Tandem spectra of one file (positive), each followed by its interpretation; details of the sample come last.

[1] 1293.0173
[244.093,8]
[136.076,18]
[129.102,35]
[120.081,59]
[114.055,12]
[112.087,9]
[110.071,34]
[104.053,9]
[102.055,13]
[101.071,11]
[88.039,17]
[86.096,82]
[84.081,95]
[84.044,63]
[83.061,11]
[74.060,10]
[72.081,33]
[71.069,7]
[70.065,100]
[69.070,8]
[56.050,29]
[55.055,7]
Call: Small ions: 136.076 C8H10NO+, 129.102 C6H13N2O+, 120.081 C8H10N+, 114.055 C5H8NO2+, 112.087 C5H10N3+, 110.071 C5H8N3+, 102.055 C4H8NO2+, 101.071 C4H9N2O+, 88.039 C3H6NO2+, 86.096 C5H12N+, 84.081 C5H10N+, 84.044 C4H6NO+, 83.061 C4H7N2+, 74.060 C3H8NO+, 72.081 C4H10N+, 70.065 C4H8N+, 69.070 C5H9+, 56.050 C3H6N+, 55.055 C4H7+. Commonly read as 136.076 (tyrosine immonium), 120.081 (phenylalanine immonium), 110.071 (histidine immonium), though other structures fit. Retention 316 s.

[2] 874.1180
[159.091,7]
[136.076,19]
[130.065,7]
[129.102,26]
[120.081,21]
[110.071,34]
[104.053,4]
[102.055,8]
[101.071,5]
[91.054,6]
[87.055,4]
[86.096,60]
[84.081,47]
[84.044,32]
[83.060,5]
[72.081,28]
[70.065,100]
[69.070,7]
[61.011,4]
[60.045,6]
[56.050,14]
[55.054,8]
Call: Small ions: 159.091 C10H11N2+, 136.076 C8H10NO+, 130.065 C9H8N+, 129.102 C6H13N2O+, 120.081 C8H10N+, 110.071 C5H8N3+, 102.055 C4H8NO2+, 101.071 C4H9N2O+, 91.054 C7H7+, 86.096 C5H12N+, 84.081 C5H10N+, 84.044 C4H6NO+, 83.060 C4H7N2+, 72.081 C4H10N+, 70.065 C4H8N+, 69.070 C5H9+, 60.045 C2H6NO+, 56.050 C3H6N+, 55.054 C4H7+. Commonly read as 136.076 (tyrosine immonium), 120.081 (phenylalanine immonium), 110.071 (histidine immonium), though other structures fit. Retention 308 s.

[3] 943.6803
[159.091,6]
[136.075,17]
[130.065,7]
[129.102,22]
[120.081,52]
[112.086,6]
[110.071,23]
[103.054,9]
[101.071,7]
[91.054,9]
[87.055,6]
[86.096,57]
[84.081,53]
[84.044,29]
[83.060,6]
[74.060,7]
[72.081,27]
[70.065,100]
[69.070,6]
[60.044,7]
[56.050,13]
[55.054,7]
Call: Small ions: 159.091 C10H11N2+, 136.075 C8H10NO+, 130.065 C9H8N+, 129.102 C6H13N2O+, 120.081 C8H10N+, 112.086 C5H10N3+, 110.071 C5H8N3+, 103.054 C8H7+, 101.071 C4H9N2O+, 91.054 C7H7+, 87.055 C3H7N2O+, 86.096 C5H12N+, 84.081 C5H10N+, 84.044 C4H6NO+, 83.060 C4H7N2+, 74.060 C3H8NO+, 72.081 C4H10N+, 70.065 C4H8N+, 69.070 C5H9+, 60.044 C2H6NO+, 56.050 C3H6N+, 55.054 C4H7+. Commonly read as 136.075 (tyrosine immonium), 120.081 (phenylalanine immonium), 110.071 (histidine immonium), though other structures fit. Retention 319 s.

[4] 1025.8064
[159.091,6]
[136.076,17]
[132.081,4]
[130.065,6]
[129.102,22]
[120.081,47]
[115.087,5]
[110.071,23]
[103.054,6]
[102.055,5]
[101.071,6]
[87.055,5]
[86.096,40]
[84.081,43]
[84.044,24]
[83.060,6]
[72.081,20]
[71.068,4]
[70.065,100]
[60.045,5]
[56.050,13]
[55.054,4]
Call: Small ions: 159.091 C10H11N2+, 136.076 C8H10NO+, 130.065 C9H8N+, 129.102 C6H13N2O+, 120.081 C8H10N+, 115.087 C5H11N2O+, 110.071 C5H8N3+, 103.054 C8H7+, 102.055 C4H8NO2+, 101.071 C4H9N2O+, 86.096 C5H12N+, 84.081 C5H10N+, 84.044 C4H6NO+, 83.060 C4H7N2+, 72.081 C4H10N+, 70.065 C4H8N+, 60.045 C2H6NO+, 56.050 C3H6N+. Commonly read as 136.076 (tyrosine immonium), 120.081 (phenylalanine immonium), 110.071 (histidine immonium), though other structures fit. Retention 316 s.

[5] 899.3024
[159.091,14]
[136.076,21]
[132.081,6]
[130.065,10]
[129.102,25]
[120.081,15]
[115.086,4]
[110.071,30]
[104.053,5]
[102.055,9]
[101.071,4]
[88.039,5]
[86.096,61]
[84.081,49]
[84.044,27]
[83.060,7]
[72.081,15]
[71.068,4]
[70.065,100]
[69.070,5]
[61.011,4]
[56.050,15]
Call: Small ions: 159.091 C10H11N2+, 136.076 C8H10NO+, 132.081 C9H10N+, 130.065 C9H8N+, 129.102 C6H13N2O+, 120.081 C8H10N+, 110.071 C5H8N3+, 102.055 C4H8NO2+, 88.039 C3H6NO2+, 86.096 C5H12N+, 84.081 C5H10N+, 84.044 C4H6NO+, 83.060 C4H7N2+, 72.081 C4H10N+, 70.065 C4H8N+, 69.070 C5H9+, 56.050 C3H6N+. Commonly read as 136.076 (tyrosine immonium), 120.081 (phenylalanine immonium), 110.071 (histidine immonium), though other structures fit. Retention 303 s.

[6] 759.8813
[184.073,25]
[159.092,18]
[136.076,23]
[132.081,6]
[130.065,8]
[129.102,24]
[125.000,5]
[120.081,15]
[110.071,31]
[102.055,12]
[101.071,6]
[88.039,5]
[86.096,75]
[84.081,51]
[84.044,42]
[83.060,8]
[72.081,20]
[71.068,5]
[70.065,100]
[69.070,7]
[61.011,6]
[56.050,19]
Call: Small ions: 159.092 C10H11N2+, 136.076 C8H10NO+, 132.081 C9H10N+, 130.065 C9H8N+, 129.102 C6H13N2O+, 120.081 C8H10N+, 110.071 C5H8N3+, 102.055 C4H8NO2+, 101.071 C4H9N2O+, 86.096 C5H12N+, 84.081 C5H10N+, 84.044 C4H6NO+, 83.060 C4H7N2+, 72.081 C4H10N+, 70.065 C4H8N+, 69.070 C5H9+, 56.050 C3H6N+. Commonly read as 159.092 (tryptophan immonium), 136.076 (tyrosine immonium), 120.081 (phenylalanine immonium), though other structures fit. Retention 304 s.

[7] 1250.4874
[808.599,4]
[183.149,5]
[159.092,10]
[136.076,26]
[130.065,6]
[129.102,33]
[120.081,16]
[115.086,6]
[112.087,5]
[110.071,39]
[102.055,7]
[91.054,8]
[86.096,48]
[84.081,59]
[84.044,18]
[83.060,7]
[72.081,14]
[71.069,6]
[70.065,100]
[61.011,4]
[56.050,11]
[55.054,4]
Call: Small ions: 159.092 C10H11N2+, 136.076 C8H10NO+, 130.065 C9H8N+, 129.102 C6H13N2O+, 120.081 C8H10N+, 115.086 C5H11N2O+, 110.071 C5H8N3+, 102.055 C4H8NO2+, 91.054 C7H7+, 86.096 C5H12N+, 84.081 C5H10N+, 84.044 C4H6NO+, 83.060 C4H7N2+, 72.081 C4H10N+, 70.065 C4H8N+, 56.050 C3H6N+. Commonly read as 136.076 (tyrosine immonium), 120.081 (phenylalanine immonium), 110.071 (histidine immonium), though other structures fit. Retention 302 s.

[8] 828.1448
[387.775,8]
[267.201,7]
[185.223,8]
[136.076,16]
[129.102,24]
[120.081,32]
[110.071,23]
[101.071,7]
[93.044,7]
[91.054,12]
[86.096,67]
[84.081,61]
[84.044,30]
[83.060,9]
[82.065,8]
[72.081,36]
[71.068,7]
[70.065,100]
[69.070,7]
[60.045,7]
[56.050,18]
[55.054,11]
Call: Small ions: 136.076 C8H10NO+, 129.102 C6H13N2O+, 120.081 C8H10N+, 110.071 C5H8N3+, 101.071 C4H9N2O+, 93.044 C5H5N2+, 91.054 C7H7+, 86.096 C5H12N+, 84.081 C5H10N+, 84.044 C4H6NO+, 83.060 C4H7N2+, 82.065 C5H8N+, 72.081 C4H10N+, 70.065 C4H8N+, 69.070 C5H9+, 60.045 C2H6NO+, 56.050 C3H6N+, 55.054 C4H7+. Commonly read as 136.076 (tyrosine immonium), 120.081 (phenylalanine immonium), 110.071 (histidine immonium), though other structures fit. Retention 312 s.

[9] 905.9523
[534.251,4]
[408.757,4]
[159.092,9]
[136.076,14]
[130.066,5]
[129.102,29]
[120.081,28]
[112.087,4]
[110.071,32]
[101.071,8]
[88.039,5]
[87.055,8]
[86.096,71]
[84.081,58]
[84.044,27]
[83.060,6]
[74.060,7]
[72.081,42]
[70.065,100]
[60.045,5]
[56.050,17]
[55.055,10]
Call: Small ions: 159.092 C10H11N2+, 136.076 C8H10NO+, 129.102 C6H13N2O+, 120.081 C8H10N+, 110.071 C5H8N3+, 101.071 C4H9N2O+, 88.039 C3H6NO2+, 87.055 C3H7N2O+, 86.096 C5H12N+, 84.081 C5H10N+, 84.044 C4H6NO+, 83.060 C4H7N2+, 74.060 C3H8NO+, 72.081 C4H10N+, 70.065 C4H8N+, 56.050 C3H6N+, 55.055 C4H7+. Commonly read as 120.081 (phenylalanine immonium), 110.071 (histidine immonium), 86.096 (leucine or isoleucine immonium), though other structures fit. Retention 308 s.

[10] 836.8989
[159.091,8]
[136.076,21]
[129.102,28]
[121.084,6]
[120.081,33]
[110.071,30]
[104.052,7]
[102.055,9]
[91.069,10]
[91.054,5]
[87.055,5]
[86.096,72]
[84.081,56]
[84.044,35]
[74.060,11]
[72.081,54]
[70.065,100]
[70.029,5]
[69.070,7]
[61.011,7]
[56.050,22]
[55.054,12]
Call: Small ions: 159.091 C10H11N2+, 136.076 C8H10NO+, 129.102 C6H13N2O+, 120.081 C8H10N+, 110.071 C5H8N3+, 102.055 C4H8NO2+, 91.054 C7H7+, 87.055 C3H7N2O+, 86.096 C5H12N+, 84.081 C5H10N+, 84.044 C4H6NO+, 74.060 C3H8NO+, 72.081 C4H10N+, 70.065 C4H8N+, 70.029 C3H4NO+, 69.070 C5H9+, 56.050 C3H6N+, 55.054 C4H7+. Commonly read as 136.076 (tyrosine immonium), 120.081 (phenylalanine immonium), 110.071 (histidine immonium), though other structures fit. Retention 301 s.

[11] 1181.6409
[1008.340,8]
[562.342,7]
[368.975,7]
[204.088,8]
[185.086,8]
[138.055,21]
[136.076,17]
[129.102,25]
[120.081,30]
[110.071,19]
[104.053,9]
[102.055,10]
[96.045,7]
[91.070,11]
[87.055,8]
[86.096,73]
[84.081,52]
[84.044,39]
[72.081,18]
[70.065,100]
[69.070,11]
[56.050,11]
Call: Small ions: 138.055 C7H8NO2+, 136.076 C8H10NO+, 129.102 C6H13N2O+, 120.081 C8H10N+, 110.071 C5H8N3+, 102.055 C4H8NO2+, 96.045 C5H6NO+, 87.055 C3H7N2O+, 86.096 C5H12N+, 84.081 C5H10N+, 84.044 C4H6NO+, 72.081 C4H10N+, 70.065 C4H8N+, 69.070 C5H9+, 56.050 C3H6N+. Commonly read as 136.076 (tyrosine immonium), 120.081 (phenylalanine immonium), 110.071 (histidine immonium), though other structures fit. Retention 317 s.

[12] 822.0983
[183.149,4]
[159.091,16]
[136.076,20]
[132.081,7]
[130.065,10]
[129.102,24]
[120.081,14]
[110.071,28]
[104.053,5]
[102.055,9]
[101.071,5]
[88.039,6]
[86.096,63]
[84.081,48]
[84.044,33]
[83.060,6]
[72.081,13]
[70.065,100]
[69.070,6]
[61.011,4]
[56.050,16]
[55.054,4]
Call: Small ions: 159.091 C10H11N2+, 136.076 C8H10NO+, 132.081 C9H10N+, 130.065 C9H8N+, 129.102 C6H13N2O+, 120.081 C8H10N+, 110.071 C5H8N3+, 102.055 C4H8NO2+, 88.039 C3H6NO2+, 86.096 C5H12N+, 84.081 C5H10N+, 84.044 C4H6NO+, 83.060 C4H7N2+, 72.081 C4H10N+, 70.065 C4H8N+, 69.070 C5H9+, 56.050 C3H6N+. Commonly read as 159.091 (tryptophan immonium), 136.076 (tyrosine immonium), 110.071 (histidine immonium), though other structures fit. Retention 302 s.

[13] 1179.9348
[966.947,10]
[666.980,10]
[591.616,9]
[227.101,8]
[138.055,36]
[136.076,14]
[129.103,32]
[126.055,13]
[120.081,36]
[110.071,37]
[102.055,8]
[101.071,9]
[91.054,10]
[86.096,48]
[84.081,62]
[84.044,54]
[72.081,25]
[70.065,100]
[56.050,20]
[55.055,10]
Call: Small ions: 138.055 C7H8NO2+, 136.076 C8H10NO+, 129.103 C6H13N2O+, 126.055 C6H8NO2+, 120.081 C8H10N+, 110.071 C5H8N3+, 102.055 C4H8NO2+, 101.071 C4H9N2O+, 91.054 C7H7+, 86.096 C5H12N+, 84.081 C5H10N+, 84.044 C4H6NO+, 72.081 C4H10N+, 70.065 C4H8N+, 56.050 C3H6N+, 55.055 C4H7+. Commonly read as 120.081 (phenylalanine immonium), 110.071 (histidine immonium), 86.096 (leucine or isoleucine immonium), though other structures fit. Retention 318 s.

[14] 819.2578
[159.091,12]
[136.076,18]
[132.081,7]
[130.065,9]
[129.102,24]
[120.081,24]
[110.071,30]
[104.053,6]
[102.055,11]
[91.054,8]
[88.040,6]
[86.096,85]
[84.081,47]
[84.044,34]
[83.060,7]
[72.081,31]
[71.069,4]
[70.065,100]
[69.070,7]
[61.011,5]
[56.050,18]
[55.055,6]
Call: Small ions: 159.091 C10H11N2+, 136.076 C8H10NO+, 132.081 C9H10N+, 130.065 C9H8N+, 129.102 C6H13N2O+, 120.081 C8H10N+, 110.071 C5H8N3+, 102.055 C4H8NO2+, 91.054 C7H7+, 88.040 C3H6NO2+, 86.096 C5H12N+, 84.081 C5H10N+, 84.044 C4H6NO+, 83.060 C4H7N2+, 72.081 C4H10N+, 70.065 C4H8N+, 69.070 C5H9+, 56.050 C3H6N+, 55.055 C4H7+. Commonly read as 136.076 (tyrosine immonium), 120.081 (phenylalanine immonium), 110.071 (histidine immonium), though other structures fit. Retention 305 s.

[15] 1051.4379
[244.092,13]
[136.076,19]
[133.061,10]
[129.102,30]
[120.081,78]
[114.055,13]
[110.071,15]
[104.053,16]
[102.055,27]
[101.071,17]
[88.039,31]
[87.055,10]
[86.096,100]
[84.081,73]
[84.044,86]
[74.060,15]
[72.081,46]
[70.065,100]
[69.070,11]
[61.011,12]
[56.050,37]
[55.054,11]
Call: Small ions: 136.076 C8H10NO+, 129.102 C6H13N2O+, 120.081 C8H10N+, 114.055 C5H8NO2+, 110.071 C5H8N3+, 102.055 C4H8NO2+, 101.071 C4H9N2O+, 88.039 C3H6NO2+, 87.055 C3H7N2O+, 86.096 C5H12N+, 84.081 C5H10N+, 84.044 C4H6NO+, 74.060 C3H8NO+, 72.081 C4H10N+, 70.065 C4H8N+, 69.070 C5H9+, 56.050 C3H6N+, 55.054 C4H7+. Commonly read as 136.076 (tyrosine immonium), 120.081 (phenylalanine immonium), 86.096 (leucine or isoleucine immonium), though other structures fit. Retention 309 s.

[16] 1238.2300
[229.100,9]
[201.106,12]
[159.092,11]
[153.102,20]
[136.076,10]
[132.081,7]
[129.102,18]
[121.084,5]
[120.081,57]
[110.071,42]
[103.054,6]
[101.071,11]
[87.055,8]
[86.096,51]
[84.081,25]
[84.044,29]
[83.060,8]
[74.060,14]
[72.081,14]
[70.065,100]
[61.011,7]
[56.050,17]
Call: Small ions: 159.092 C10H11N2+, 153.102 C8H13N2O+, 136.076 C8H10NO+, 132.081 C9H10N+, 129.102 C6H13N2O+, 120.081 C8H10N+, 110.071 C5H8N3+, 103.054 C8H7+, 101.071 C4H9N2O+, 87.055 C3H7N2O+, 86.096 C5H12N+, 84.081 C5H10N+, 84.044 C4H6NO+, 83.060 C4H7N2+, 74.060 C3H8NO+, 72.081 C4H10N+, 70.065 C4H8N+, 56.050 C3H6N+. Commonly read as 120.081 (phenylalanine immonium), 110.071 (histidine immonium), 86.096 (leucine or isoleucine immonium), though other structures fit. Retention 299 s.

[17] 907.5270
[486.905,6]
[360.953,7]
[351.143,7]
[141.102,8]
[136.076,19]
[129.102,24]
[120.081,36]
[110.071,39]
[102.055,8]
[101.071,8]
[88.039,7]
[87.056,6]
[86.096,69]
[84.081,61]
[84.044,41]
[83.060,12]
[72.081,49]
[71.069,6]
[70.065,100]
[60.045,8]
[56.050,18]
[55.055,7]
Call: Small ions: 141.102 C7H13N2O+, 129.102 C6H13N2O+, 120.081 C8H10N+, 110.071 C5H8N3+, 102.055 C4H8NO2+, 101.071 C4H9N2O+, 88.039 C3H6NO2+, 87.056 C3H7N2O+, 86.096 C5H12N+, 84.081 C5H10N+, 84.044 C4H6NO+, 83.060 C4H7N2+, 72.081 C4H10N+, 70.065 C4H8N+, 60.045 C2H6NO+, 56.050 C3H6N+, 55.055 C4H7+. Commonly read as 120.081 (phenylalanine immonium), 110.071 (histidine immonium), 86.096 (leucine or isoleucine immonium), though other structures fit. Retention 313 s.

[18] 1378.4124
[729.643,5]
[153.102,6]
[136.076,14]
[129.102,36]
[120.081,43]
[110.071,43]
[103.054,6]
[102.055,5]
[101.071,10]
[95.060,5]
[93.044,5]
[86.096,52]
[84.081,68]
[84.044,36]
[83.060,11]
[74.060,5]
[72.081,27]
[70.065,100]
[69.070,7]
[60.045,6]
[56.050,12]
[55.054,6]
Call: Small ions: 153.102 C8H13N2O+, 136.076 C8H10NO+, 129.102 C6H13N2O+, 120.081 C8H10N+, 110.071 C5H8N3+, 103.054 C8H7+, 102.055 C4H8NO2+, 101.071 C4H9N2O+, 95.060 C5H7N2+, 93.044 C5H5N2+, 86.096 C5H12N+, 84.081 C5H10N+, 84.044 C4H6NO+, 83.060 C4H7N2+, 72.081 C4H10N+, 70.065 C4H8N+, 69.070 C5H9+, 60.045 C2H6NO+, 56.050 C3H6N+, 55.054 C4H7+. Commonly read as 120.081 (phenylalanine immonium), 110.071 (histidine immonium), 86.096 (leucine or isoleucine immonium), though other structures fit. Retention 299 s.

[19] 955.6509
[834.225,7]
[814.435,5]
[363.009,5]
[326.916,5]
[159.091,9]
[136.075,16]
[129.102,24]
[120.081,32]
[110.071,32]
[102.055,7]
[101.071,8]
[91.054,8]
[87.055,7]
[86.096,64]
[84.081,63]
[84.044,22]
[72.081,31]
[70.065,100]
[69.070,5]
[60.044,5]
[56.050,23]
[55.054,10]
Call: Small ions: 136.075 C8H10NO+, 129.102 C6H13N2O+, 120.081 C8H10N+, 110.071 C5H8N3+, 102.055 C4H8NO2+, 101.071 C4H9N2O+, 91.054 C7H7+, 87.055 C3H7N2O+, 86.096 C5H12N+, 84.081 C5H10N+, 84.044 C4H6NO+, 72.081 C4H10N+, 70.065 C4H8N+, 69.070 C5H9+, 60.044 C2H6NO+, 56.050 C3H6N+, 55.054 C4H7+. Commonly read as 136.075 (tyrosine immonium), 120.081 (phenylalanine immonium), 110.071 (histidine immonium), though other structures fit. Retention 315 s.

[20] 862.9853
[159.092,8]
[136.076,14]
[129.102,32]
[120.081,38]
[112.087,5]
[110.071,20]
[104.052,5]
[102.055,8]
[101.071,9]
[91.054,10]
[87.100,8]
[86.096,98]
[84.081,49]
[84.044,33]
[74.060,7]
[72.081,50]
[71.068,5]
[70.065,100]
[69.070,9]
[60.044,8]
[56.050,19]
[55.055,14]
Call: Small ions: 159.092 C10H11N2+, 136.076 C8H10NO+, 129.102 C6H13N2O+, 120.081 C8H10N+, 110.071 C5H8N3+, 102.055 C4H8NO2+, 101.071 C4H9N2O+, 91.054 C7H7+, 86.096 C5H12N+, 84.081 C5H10N+, 84.044 C4H6NO+, 74.060 C3H8NO+, 72.081 C4H10N+, 70.065 C4H8N+, 69.070 C5H9+, 60.044 C2H6NO+, 56.050 C3H6N+, 55.055 C4H7+. Commonly read as 120.081 (phenylalanine immonium), 110.071 (histidine immonium), 86.096 (leucine or isoleucine immonium), though other structures fit. Retention 305 s.

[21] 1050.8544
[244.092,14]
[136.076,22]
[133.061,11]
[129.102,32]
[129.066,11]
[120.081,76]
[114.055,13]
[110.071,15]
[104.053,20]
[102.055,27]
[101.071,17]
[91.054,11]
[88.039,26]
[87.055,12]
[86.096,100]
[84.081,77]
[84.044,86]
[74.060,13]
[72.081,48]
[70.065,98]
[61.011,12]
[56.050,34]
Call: Small ions: 136.076 C8H10NO+, 129.102 C6H13N2O+, 129.066 C5H9N2O2+, 120.081 C8H10N+, 114.055 C5H8NO2+, 110.071 C5H8N3+, 102.055 C4H8NO2+, 101.071 C4H9N2O+, 91.054 C7H7+, 88.039 C3H6NO2+, 87.055 C3H7N2O+, 86.096 C5H12N+, 84.081 C5H10N+, 84.044 C4H6NO+, 74.060 C3H8NO+, 72.081 C4H10N+, 70.065 C4H8N+, 56.050 C3H6N+. Commonly read as 136.076 (tyrosine immonium), 120.081 (phenylalanine immonium), 110.071 (histidine immonium), though other structures fit. Retention 309 s.

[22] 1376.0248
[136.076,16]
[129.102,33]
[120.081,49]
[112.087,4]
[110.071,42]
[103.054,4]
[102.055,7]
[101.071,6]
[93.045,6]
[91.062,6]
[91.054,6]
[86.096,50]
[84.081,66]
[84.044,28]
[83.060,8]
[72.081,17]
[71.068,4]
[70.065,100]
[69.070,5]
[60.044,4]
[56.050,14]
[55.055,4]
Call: Small ions: 136.076 C8H10NO+, 129.102 C6H13N2O+, 120.081 C8H10N+, 110.071 C5H8N3+, 102.055 C4H8NO2+, 101.071 C4H9N2O+, 93.045 C5H5N2+, 91.054 C7H7+, 86.096 C5H12N+, 84.081 C5H10N+, 84.044 C4H6NO+, 83.060 C4H7N2+, 72.081 C4H10N+, 70.065 C4H8N+, 69.070 C5H9+, 56.050 C3H6N+. Commonly read as 136.076 (tyrosine immonium), 120.081 (phenylalanine immonium), 110.071 (histidine immonium), though other structures fit. Retention 319 s.

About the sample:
Sample origin: Mus musculus
Instrument: Q Exactive
Genotype: wild type
Extract: 70% methanol
Material: feces
Data set: BAAT knockout mouse metabolome
Keywords: Mouse, bile acid, BAAT
